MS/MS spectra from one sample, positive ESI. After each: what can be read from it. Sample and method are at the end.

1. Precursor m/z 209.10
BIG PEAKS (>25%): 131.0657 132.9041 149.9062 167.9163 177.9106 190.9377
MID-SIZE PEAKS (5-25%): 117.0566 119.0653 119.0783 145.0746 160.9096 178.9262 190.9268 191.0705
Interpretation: Reads as inorganic or metal-containing ion. It comes off at 392 s.

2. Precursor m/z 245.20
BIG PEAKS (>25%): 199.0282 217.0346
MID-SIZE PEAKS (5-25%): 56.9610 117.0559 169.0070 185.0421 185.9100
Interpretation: Reads as inorganic or metal-containing ion. A better scan would help confirm this. It comes off at 392 s.

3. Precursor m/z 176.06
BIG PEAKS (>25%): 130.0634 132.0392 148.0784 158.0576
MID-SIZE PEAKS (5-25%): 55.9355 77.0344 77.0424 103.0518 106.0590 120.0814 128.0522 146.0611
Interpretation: Reads as inorganic or metal-containing ion. A better scan would help confirm this. It comes off at 392 s.

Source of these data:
MS platform: ABI Sciex 5600 TripleTOF
Preparation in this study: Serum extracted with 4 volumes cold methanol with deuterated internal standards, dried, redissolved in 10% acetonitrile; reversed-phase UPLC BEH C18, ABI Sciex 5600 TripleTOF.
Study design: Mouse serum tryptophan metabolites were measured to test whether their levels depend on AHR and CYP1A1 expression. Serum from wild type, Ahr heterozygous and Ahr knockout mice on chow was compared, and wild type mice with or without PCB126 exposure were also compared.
Run type: standard
This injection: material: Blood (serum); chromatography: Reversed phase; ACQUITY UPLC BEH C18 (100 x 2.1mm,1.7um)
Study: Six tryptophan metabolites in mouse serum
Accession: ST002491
